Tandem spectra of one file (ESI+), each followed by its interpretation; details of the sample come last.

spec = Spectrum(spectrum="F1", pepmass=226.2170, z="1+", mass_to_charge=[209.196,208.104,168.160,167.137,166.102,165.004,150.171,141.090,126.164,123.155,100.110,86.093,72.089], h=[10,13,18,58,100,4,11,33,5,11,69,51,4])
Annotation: Ion formula probably C14H28NO+. This scan alone may not settle the call. Observed at 31.9 min.

spec = Spectrum(spectrum="F2", pepmass=279.1596, z="1+", mass_to_charge=[219.187,149.024], h=[3,100], annotation=["","C8H5O3+"])
Annotation: C16H23O4+; most likely C16H22O4 as [M+H]+. No structure assigned. Class: Benzene and substituted derivatives. (p = 0.76). Observed at 31.9 min.
Possible structures for C16H22O4 [M+H]+ (probability): 0.21 Diisobutyl phthalate, CC(C)COC(=O)c1ccccc1C(=O)OCC(C)C | 0.06 Dibutyl phthalate, CCCCOC(=O)c1ccccc1C(=O)OCCCC | 0.06 Octyl hydrogen phthalate, CCCCCCCCOC(=O)c1ccccc1C(=O)O | 0.67 other

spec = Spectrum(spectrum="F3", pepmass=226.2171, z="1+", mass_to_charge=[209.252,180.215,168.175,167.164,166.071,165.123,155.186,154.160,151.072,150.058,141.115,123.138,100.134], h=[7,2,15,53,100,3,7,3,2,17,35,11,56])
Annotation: Ion formula probably C14H28NO+. This scan alone may not settle the call. Observed at 32.1 min.

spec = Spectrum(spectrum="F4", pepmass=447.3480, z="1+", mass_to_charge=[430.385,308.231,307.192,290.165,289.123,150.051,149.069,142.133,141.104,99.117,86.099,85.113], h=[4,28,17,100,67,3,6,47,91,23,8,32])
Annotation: Ion formula probably C28H47O4+. This scan alone may not settle the call. Some main peaks are unassigned, so the spectrum may be mixed. Observed at 31.9 min.

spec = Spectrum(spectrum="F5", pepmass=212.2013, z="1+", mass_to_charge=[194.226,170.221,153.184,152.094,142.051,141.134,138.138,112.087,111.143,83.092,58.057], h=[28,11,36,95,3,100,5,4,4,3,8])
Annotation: Ion formula probably C13H26NO+. This scan alone may not settle the call. Observed at 31.9 min.

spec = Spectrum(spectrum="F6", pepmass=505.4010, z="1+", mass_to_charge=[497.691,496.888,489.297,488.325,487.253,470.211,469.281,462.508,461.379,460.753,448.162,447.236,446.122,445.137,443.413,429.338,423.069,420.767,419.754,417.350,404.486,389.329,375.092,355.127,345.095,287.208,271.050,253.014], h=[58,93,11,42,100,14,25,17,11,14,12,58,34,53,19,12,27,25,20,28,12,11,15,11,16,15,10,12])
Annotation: Ion formula probably C30H53N2O4+. This scan alone may not settle the call. Observed at 31.8 min.

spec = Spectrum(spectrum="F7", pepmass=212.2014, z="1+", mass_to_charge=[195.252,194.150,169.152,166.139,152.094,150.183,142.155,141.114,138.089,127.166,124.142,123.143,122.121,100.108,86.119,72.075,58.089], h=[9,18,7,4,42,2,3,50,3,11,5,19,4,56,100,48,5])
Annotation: Ion formula probably C13H26NO+. This scan alone may not settle the call. Observed at 32.1 min.

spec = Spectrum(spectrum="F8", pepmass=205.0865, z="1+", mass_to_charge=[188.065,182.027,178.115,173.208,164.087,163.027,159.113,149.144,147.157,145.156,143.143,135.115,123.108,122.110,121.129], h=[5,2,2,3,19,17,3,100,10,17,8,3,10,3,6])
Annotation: Ion formula probably C12H13O3+. This scan alone may not settle the call. Some main peaks are unassigned, so the spectrum may be mixed. Observed at 32.1 min.

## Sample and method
Organism: Homo sapiens
Instrument: LTQ Velos ETD
Run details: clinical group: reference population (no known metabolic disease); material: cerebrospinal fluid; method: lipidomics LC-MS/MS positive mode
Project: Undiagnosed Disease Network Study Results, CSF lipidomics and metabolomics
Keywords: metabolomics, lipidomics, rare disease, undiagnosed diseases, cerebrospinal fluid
